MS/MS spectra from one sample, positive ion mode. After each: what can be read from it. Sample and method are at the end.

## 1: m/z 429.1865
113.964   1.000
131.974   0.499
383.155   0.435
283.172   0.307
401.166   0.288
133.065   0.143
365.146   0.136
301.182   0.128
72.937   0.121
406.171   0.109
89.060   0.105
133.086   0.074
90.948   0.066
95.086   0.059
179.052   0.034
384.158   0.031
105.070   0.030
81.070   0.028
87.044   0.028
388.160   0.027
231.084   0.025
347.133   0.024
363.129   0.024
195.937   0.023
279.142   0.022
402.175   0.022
By mass alone: 95.086 C7H11+, 89.060 C4H9O2+. tR 353 s.

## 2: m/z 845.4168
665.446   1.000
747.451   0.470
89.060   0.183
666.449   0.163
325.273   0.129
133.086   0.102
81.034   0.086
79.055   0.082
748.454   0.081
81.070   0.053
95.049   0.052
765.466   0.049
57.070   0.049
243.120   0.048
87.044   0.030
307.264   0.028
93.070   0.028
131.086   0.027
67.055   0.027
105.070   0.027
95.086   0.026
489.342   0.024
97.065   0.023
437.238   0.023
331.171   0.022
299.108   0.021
By mass alone: 95.049 C6H7O+, 89.060 C4H9O2+, 81.070 C6H9+, 81.034 C5H5O+, 79.055 C6H7+. Often a marker: 89.060 (polyethylene glycol unit); isomers are possible. tR 354 s.

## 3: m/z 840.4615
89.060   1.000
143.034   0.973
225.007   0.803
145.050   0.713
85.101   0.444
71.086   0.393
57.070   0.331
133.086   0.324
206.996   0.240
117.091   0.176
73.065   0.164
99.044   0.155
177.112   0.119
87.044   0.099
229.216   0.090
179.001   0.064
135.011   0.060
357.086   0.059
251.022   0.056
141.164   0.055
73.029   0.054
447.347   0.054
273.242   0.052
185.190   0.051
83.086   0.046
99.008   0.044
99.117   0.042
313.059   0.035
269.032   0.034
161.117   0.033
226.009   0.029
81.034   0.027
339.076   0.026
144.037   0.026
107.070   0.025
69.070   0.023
Tentative composition C36H74NO18S+. tR 354 s.
Assigned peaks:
- 447.347 C28H47O4+
- 357.086 C12H21O10S+
- 273.242 C16H33O3+
- 251.022 C8H11O7S+
- 229.216 C14H29O2+
- 225.007 C6H9O7S+
- 206.996 C6H7O6S+
- 185.190 C12H25O+
- 179.001 C5H7O5S+
- 145.050 C6H9O4+
- 143.034 C6H7O4+
- 141.164 C10H21+
- 135.011 C4H7O3S+
- 117.091 C6H13O2+
- 99.117 C7H15+
- 99.044 C5H7O2+
- 99.008 C4H3O3+
- 89.060 C4H9O2+
- 87.044 C4H7O2+
- 85.101 C6H13+
- 83.086 C6H11+
- 73.065 C4H9O+
- 73.029 C3H5O2+
- 71.086 C5H11+
- 57.070 C4H9+

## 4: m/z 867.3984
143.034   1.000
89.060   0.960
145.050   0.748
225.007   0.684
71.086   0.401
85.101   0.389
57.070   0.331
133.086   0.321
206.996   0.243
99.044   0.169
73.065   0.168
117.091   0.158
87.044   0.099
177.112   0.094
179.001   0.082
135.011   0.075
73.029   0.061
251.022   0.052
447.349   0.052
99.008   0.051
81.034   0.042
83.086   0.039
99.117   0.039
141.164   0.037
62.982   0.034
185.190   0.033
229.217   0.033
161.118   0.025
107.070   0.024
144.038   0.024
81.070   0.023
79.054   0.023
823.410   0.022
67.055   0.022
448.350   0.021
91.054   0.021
By mass alone: 143.034 C6H7O4+, 117.091 C6H13O2+, 99.044 C5H7O2+, 99.008 C4H3O3+, 89.060 C4H9O2+, 87.044 C4H7O2+, 85.101 C6H13+, 73.065 C4H9O+, 73.029 C3H5O2+, 71.086 C5H11+, 57.070 C4H9+. Often a marker: 89.060 (polyethylene glycol unit); isomers are possible. tR 354 s.

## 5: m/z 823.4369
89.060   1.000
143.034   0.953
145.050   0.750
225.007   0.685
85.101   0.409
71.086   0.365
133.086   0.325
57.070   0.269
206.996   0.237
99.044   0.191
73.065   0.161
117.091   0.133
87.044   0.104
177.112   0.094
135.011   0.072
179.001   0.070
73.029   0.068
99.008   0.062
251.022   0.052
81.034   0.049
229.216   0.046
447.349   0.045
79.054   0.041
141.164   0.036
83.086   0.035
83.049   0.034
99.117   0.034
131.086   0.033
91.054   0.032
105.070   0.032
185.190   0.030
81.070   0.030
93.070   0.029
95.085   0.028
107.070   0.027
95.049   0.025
By mass alone: 143.034 C6H7O4+, 117.091 C6H13O2+, 99.044 C5H7O2+, 99.008 C4H3O3+, 89.060 C4H9O2+, 87.044 C4H7O2+, 85.101 C6H13+, 73.065 C4H9O+, 73.029 C3H5O2+, 71.086 C5H11+, 57.070 C4H9+. Often a marker: 89.060 (polyethylene glycol unit); isomers are possible. tR 354 s.

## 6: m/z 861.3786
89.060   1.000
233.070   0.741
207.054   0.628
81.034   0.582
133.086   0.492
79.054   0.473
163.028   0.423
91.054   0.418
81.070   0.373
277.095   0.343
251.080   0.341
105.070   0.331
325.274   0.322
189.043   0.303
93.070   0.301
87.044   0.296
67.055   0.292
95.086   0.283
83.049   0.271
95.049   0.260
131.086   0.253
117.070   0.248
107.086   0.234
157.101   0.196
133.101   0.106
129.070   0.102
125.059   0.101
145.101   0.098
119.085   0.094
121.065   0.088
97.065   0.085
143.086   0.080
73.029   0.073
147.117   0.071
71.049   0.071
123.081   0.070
By mass alone: 157.101 C12H13+, 147.117 C11H15+, 145.101 C11H13+, 143.086 C11H11+, 131.086 C10H11+, 129.070 C10H9+, 123.081 C8H11O+, 121.065 C8H9O+, 119.085 C9H11+, 117.070 C9H9+, 107.086 C8H11+, 105.070 C8H9+, 97.065 C6H9O+, 95.086 C7H11+, 95.049 C6H7O+, 93.070 C7H9+, 91.054 C7H7+, 89.060 C4H9O2+, 87.044 C4H7O2+, 83.049 C5H7O+, 81.070 C6H9+, 81.034 C5H5O+, 79.054 C6H7+, 73.029 C3H5O2+, 71.049 C4H7O+, 67.055 C5H7+. Often a marker: 91.054 (benzyl or tropylium), 89.060 (polyethylene glycol unit); isomers are possible. tR 354 s.

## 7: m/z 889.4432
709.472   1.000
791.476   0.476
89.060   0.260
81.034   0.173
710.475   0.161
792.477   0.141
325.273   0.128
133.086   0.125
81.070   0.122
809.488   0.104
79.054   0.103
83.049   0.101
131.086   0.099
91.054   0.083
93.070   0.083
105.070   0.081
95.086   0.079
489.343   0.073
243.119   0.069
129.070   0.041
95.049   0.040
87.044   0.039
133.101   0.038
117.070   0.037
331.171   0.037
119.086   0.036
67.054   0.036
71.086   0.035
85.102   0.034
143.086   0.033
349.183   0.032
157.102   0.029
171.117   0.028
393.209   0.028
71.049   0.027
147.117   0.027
Precursor loses SO3 to 809.488. By mass alone: 131.086 C10H11+, 105.070 C8H9+, 95.086 C7H11+, 93.070 C7H9+, 91.054 C7H7+, 89.060 C4H9O2+, 83.049 C5H7O+, 81.070 C6H9+, 81.034 C5H5O+, 79.054 C6H7+. Often a marker: 89.060 (polyethylene glycol unit); isomers are possible. tR 354 s.

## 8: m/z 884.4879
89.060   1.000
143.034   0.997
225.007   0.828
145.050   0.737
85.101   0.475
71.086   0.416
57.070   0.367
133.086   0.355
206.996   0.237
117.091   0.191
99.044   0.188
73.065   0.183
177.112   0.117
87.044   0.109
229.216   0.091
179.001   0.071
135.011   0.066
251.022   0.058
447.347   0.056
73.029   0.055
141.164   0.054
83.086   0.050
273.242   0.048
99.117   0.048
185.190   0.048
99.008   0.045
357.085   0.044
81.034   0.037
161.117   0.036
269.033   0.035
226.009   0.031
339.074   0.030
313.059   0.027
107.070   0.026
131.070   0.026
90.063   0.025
By mass alone: 143.034 C6H7O4+, 141.164 C10H21+, 117.091 C6H13O2+, 99.044 C5H7O2+, 89.060 C4H9O2+, 87.044 C4H7O2+, 85.101 C6H13+, 73.065 C4H9O+, 73.029 C3H5O2+, 71.086 C5H11+, 57.070 C4H9+. Often a marker: 89.060 (polyethylene glycol unit); isomers are possible. tR 355 s.

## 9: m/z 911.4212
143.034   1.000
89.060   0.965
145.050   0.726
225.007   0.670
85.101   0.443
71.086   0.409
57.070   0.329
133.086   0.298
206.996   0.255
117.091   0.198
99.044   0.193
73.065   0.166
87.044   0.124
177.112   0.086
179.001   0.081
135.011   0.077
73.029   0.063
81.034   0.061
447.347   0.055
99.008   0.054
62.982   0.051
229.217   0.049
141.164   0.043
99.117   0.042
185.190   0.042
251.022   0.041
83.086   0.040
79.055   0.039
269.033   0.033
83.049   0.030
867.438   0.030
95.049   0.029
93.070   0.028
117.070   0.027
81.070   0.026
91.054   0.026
By mass alone: 145.050 C6H9O4+, 143.034 C6H7O4+, 117.091 C6H13O2+, 99.044 C5H7O2+, 99.008 C4H3O3+, 89.060 C4H9O2+, 87.044 C4H7O2+, 85.101 C6H13+, 81.034 C5H5O+, 73.065 C4H9O+, 73.029 C3H5O2+, 71.086 C5H11+, 57.070 C4H9+. Often a marker: 89.060 (polyethylene glycol unit); isomers are possible. tR 355 s.

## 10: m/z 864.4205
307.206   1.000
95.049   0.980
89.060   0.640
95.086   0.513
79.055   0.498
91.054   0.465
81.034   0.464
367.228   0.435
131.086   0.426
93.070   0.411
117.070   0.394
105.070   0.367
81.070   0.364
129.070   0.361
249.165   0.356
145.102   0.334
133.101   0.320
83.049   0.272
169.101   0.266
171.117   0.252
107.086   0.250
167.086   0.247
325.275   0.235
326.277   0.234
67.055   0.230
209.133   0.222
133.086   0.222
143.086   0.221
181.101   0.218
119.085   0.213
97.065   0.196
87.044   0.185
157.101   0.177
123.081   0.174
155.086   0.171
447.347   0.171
By mass alone: 171.117 C13H15+, 169.101 C13H13+, 157.101 C12H13+, 155.086 C12H11+, 145.102 C11H13+, 143.086 C11H11+, 131.086 C10H11+, 129.070 C10H9+, 123.081 C8H11O+, 119.085 C9H11+, 117.070 C9H9+, 107.086 C8H11+, 105.070 C8H9+, 97.065 C6H9O+, 95.086 C7H11+, 95.049 C6H7O+, 93.070 C7H9+, 91.054 C7H7+, 89.060 C4H9O2+, 87.044 C4H7O2+, 83.049 C5H7O+, 81.070 C6H9+, 81.034 C5H5O+, 79.055 C6H7+, 67.055 C5H7+. Often a marker: 91.054 (benzyl or tropylium), 89.060 (polyethylene glycol unit); isomers are possible. tR 355 s.

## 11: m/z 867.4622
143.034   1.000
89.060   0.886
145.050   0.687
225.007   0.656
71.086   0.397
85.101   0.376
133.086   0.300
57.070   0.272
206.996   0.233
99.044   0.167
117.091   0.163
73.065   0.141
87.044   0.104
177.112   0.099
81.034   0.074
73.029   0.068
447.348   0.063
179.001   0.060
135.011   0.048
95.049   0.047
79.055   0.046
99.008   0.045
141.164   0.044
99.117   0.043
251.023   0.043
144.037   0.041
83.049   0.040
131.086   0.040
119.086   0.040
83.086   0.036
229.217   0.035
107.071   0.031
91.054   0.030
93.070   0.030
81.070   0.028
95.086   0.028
By mass alone: 145.050 C6H9O4+, 143.034 C6H7O4+, 117.091 C6H13O2+, 99.044 C5H7O2+, 89.060 C4H9O2+, 87.044 C4H7O2+, 85.101 C6H13+, 81.034 C5H5O+, 73.065 C4H9O+, 73.029 C3H5O2+, 71.086 C5H11+, 57.070 C4H9+. Often a marker: 89.060 (polyethylene glycol unit); isomers are possible. tR 355 s.

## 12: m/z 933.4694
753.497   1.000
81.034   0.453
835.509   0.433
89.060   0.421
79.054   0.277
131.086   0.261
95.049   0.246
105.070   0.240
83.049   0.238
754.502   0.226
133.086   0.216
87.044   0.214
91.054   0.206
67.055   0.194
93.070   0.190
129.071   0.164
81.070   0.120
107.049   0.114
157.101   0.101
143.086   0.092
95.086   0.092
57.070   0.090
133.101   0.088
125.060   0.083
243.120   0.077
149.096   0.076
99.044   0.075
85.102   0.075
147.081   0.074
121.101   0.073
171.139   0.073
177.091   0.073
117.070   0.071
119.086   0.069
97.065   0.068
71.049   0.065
By mass alone: 171.139 C10H19O2+, 157.101 C12H13+, 149.096 C10H13O+, 143.086 C11H11+, 131.086 C10H11+, 129.071 C10H9+, 125.060 C7H9O2+, 121.101 C9H13+, 119.086 C9H11+, 117.070 C9H9+, 107.049 C7H7O+, 105.070 C8H9+, 97.065 C6H9O+, 95.086 C7H11+, 95.049 C6H7O+, 93.070 C7H9+, 91.054 C7H7+, 89.060 C4H9O2+, 87.044 C4H7O2+, 85.102 C6H13+, 83.049 C5H7O+, 81.070 C6H9+, 81.034 C5H5O+, 79.054 C6H7+, 71.049 C4H7O+, 67.055 C5H7+, 57.070 C4H9+. Often a marker: 91.054 (benzyl or tropylium), 89.060 (polyethylene glycol unit); isomers are possible. tR 356 s.

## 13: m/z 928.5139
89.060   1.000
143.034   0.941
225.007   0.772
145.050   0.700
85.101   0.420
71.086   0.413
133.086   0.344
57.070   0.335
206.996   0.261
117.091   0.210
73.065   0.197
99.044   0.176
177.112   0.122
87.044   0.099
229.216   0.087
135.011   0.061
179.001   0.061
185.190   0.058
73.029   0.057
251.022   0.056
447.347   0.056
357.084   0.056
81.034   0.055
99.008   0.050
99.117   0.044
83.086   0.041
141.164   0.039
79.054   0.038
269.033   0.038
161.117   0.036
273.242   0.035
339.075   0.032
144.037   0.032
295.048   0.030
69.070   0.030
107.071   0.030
By mass alone: 143.034 C6H7O4+, 117.091 C6H13O2+, 99.044 C5H7O2+, 99.008 C4H3O3+, 89.060 C4H9O2+, 87.044 C4H7O2+, 85.101 C6H13+, 81.034 C5H5O+, 73.065 C4H9O+, 73.029 C3H5O2+, 71.086 C5H11+, 57.070 C4H9+. Often a marker: 89.060 (polyethylene glycol unit); isomers are possible. tR 356 s.

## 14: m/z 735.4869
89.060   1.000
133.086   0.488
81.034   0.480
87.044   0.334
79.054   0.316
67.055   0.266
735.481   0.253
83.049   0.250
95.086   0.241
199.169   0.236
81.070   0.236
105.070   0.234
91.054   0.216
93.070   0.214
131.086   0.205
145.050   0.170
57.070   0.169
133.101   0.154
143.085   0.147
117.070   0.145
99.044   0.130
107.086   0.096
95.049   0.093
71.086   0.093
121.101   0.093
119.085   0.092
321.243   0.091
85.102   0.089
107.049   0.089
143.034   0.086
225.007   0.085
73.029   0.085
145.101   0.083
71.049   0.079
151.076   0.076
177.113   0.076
Ranked ion formulas (unconfirmed): C38H71O13+, score 0.24. By mass alone: 145.101 C11H13+, 145.050 C6H9O4+, 143.085 C11H11+, 131.086 C10H11+, 121.101 C9H13+, 119.085 C9H11+, 117.070 C9H9+, 107.086 C8H11+, 107.049 C7H7O+, 105.070 C8H9+, 99.044 C5H7O2+, 95.086 C7H11+, 95.049 C6H7O+, 93.070 C7H9+, 91.054 C7H7+, 89.060 C4H9O2+, 87.044 C4H7O2+, 85.102 C6H13+, 83.049 C5H7O+, 81.070 C6H9+, 81.034 C5H5O+, 79.054 C6H7+, 73.029 C3H5O2+, 71.086 C5H11+, 71.049 C4H7O+, 67.055 C5H7+, 57.070 C4H9+. Often a marker: 91.054 (benzyl or tropylium), 89.060 (polyethylene glycol unit); isomers are possible. tR 356 s.

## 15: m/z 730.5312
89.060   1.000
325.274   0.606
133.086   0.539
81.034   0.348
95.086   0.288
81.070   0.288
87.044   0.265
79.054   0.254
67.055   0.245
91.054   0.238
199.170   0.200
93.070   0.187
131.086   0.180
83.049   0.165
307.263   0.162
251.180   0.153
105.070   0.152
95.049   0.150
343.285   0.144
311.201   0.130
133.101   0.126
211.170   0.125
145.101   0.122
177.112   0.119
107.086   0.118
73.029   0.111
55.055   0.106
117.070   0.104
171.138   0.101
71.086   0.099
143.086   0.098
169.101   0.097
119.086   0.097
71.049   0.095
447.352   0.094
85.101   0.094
Tentative composition C36H76NO13+. This ion alone may not settle the call. tR 356 s.
Assigned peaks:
- 343.285 C20H39O4+
- 325.274 C20H37O3+
- 311.201 C21H27O2+
- 307.263 C20H35O2+
- 251.180 C19H23+
- 211.170 C13H23O2+
- 199.170 C12H23O2+
- 171.138 C10H19O2+
- 169.101 C13H13+
- 145.101 C11H13+
- 143.086 C11H11+
- 131.086 C10H11+
- 119.086 C9H11+
- 117.070 C9H9+
- 107.086 C8H11+
- 105.070 C8H9+
- 95.086 C7H11+
- 95.049 C6H7O+
- 93.070 C7H9+
- 91.054 C7H7+
- 89.060 C4H9O2+
- 87.044 C4H7O2+
- 85.101 C6H13+
- 83.049 C5H7O+
- 81.070 C6H9+
- 81.034 C5H5O+
- 79.054 C6H7+
- 73.029 C3H5O2+
- 71.086 C5H11+
- 71.049 C4H7O+
- 67.055 C5H7+
- 55.055 C4H7+

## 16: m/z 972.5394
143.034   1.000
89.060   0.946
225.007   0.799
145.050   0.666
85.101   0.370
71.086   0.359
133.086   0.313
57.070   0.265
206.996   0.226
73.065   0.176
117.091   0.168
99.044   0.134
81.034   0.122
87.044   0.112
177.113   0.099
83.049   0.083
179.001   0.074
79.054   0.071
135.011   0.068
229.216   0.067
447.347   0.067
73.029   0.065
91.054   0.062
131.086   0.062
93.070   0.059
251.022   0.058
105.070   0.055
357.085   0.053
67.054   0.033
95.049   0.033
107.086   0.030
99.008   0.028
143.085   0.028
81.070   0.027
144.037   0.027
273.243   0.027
By mass alone: 143.034 C6H7O4+, 131.086 C10H11+, 117.091 C6H13O2+, 105.070 C8H9+, 99.044 C5H7O2+, 93.070 C7H9+, 91.054 C7H7+, 89.060 C4H9O2+, 87.044 C4H7O2+, 85.101 C6H13+, 83.049 C5H7O+, 81.034 C5H5O+, 79.054 C6H7+, 73.065 C4H9O+, 73.029 C3H5O2+, 71.086 C5H11+, 57.070 C4H9+. Often a marker: 89.060 (polyethylene glycol unit); isomers are possible. tR 357 s.

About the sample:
Sample origin: Homo sapiens
Mass spectrometer: Q Exactive
Preparation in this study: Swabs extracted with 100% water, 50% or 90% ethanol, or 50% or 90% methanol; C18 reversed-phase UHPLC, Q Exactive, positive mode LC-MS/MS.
Sample metadata: method: C18 RP-UHPLC Q Exactive positive; extract: 100% water; material: feces; swab type: S1
Study: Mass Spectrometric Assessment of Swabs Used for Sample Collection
